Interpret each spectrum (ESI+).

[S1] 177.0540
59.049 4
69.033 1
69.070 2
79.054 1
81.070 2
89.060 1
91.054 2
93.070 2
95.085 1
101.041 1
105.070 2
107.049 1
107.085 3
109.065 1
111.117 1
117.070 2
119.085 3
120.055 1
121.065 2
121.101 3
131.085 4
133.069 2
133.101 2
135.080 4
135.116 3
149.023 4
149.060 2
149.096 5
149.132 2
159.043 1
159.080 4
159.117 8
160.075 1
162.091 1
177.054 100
Neutral losses: CO to 149.060, C2H4 to 149.023, C3H2O3 to 91.054. Fragments: 149.023 C8H5O3+, 105.070 C8H9+. Tentative composition C10H9O3+. It comes off at 14.1 min.

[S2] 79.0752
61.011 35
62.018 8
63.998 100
Tentative composition C3H11O2+. Another ion of the same compound would help confirm this. It comes off at 14.1 min.

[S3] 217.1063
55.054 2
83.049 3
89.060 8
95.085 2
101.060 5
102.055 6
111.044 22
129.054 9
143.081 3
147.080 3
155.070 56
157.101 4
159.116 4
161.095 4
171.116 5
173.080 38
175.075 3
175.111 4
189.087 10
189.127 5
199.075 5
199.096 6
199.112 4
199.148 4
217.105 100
Neutral losses: H2O to 199.096. Small ions: 89.060 C4H9O2+. It comes off at 14.1 min.

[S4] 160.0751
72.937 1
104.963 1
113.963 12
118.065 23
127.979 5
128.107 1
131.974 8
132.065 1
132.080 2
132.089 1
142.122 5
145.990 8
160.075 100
Neutral losses: C2H2O to 118.065. Assigned ions: 132.080 C9H10N+, 118.065 C8H8N+. Likely formula C10H9NO ([M+H]+, ion C10H10NO+). It comes off at 14.1 min.

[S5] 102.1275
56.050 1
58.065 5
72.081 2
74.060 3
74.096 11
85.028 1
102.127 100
Neutral losses: C2H4 to 74.096. Assigned ions: 74.096 C4H12N+, 72.081 C4H10N+, 58.065 C3H8N+. [M+H]+ of C6H15N, probably Triethylamine, CCN(CC)CC. Class: Organonitrogen compounds. It comes off at 14.0 min.
Structure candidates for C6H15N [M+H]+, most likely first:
77% Triethylamine, CCN(CC)CC
23% not listed

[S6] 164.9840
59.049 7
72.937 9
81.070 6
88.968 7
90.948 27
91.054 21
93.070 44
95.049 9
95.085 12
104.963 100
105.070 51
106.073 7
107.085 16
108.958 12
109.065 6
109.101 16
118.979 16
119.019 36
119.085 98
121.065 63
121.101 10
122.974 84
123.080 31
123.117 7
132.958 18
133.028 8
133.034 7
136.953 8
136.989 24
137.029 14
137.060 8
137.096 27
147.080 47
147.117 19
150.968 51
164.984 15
Reads as iron adduct ion (FeC3H9O4+). It comes off at 14.1 min.

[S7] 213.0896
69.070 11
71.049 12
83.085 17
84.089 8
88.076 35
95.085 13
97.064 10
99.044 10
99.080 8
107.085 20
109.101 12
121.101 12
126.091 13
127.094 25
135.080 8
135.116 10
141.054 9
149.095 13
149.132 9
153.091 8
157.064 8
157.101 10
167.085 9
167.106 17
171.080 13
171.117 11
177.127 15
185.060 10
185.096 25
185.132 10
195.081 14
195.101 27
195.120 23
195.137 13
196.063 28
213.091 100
Neutral losses: CO to 185.096, C2H2O to 171.080, CH2O2 to 167.085. Tentative composition C14H13O2+. This spectrum alone may not be enough to confirm it. It comes off at 14.1 min.

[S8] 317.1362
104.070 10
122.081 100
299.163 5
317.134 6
Small ions: 122.081 C4H12NO3+, 104.070 C4H10NO2+. Formula candidates: C12H22N4O4P+ (score 0.35, explains 80%). It comes off at 14.1 min.

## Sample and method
Acquired on: Q Exactive HF
Method: LC-HRMS Q Exactive HF, positive mode
Setting: river, Luxembourg monitoring
Extract: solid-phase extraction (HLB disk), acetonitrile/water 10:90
Material: river surface water
Project: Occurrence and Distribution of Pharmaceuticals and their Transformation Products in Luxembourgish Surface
